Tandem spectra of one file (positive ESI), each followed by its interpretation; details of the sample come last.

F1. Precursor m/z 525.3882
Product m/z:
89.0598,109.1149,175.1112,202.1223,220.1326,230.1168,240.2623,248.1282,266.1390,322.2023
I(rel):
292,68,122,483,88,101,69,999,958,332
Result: By mass alone: 89.0598 C4H9O2+. Candidate ion formulas, none certain: C29H53N2O6+ 0.17. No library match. Elutes at 7.7 min.

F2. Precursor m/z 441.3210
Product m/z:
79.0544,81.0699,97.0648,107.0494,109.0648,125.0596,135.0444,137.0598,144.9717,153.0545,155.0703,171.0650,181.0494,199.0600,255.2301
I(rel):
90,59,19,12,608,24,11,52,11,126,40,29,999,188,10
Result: Best ion formula, uncertain: C25H45O6+. (p = 0.59). Elutes at 7.6 min.
Ranked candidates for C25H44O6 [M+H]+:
- 3,4-bis(2-ethylhexoxycarbonyl)cyclohexane-1-carboxylic acid, CCCCC(CC)COC(=O)C1CCC(C(=O)O)CC1C(=O)OCC(CC)CCCC (0.09)
- 3,5-bis(2-ethylhexoxycarbonyl)cyclohexane-1-carboxylic acid, CCCCC(CC)COC(=O)C1CC(C(=O)O)CC(C(=O)OCC(CC)CCCC)C1 (0.05)
- 2,5-bis(2-ethylhexoxycarbonyl)cyclohexane-1-carboxylic acid, CCCCC(CC)COC(=O)C1CCC(C(=O)OCC(CC)CCCC)C(C(=O)O)C1 (0.05)
- CC(C)CCCCCOC(=O)C1CCC(C(=O)O)CC1C(=O)OCCCCCC(C)C (0.04)
- 3,4-bis(octoxycarbonyl)cyclohexane-1-carboxylic acid, CCCCCCCCOC(=O)C1CCC(C(=O)O)CC1C(=O)OCCCCCCCC (0.03)
- none of these (0.74)

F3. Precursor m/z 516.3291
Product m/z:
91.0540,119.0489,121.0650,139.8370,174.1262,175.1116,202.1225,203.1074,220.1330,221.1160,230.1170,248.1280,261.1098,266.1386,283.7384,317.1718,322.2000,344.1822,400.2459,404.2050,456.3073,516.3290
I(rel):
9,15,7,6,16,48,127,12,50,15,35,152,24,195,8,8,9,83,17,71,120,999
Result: Neutral losses: C2H4O2 to 456.3073. Candidate ion formulas, none certain: C23H51NO9P+ 0.21. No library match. Elutes at 7.7 min.

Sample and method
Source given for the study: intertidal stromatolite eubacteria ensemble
Mass spectrometer: Q Exactive
Preparation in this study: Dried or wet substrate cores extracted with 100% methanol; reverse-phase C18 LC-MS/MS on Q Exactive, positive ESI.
Core depth: bottom
Material: stromatolite substrate core
Setting: Lower of pool
Method: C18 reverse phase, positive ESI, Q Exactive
Time: day 2
Extract: methanol (100%)
Study: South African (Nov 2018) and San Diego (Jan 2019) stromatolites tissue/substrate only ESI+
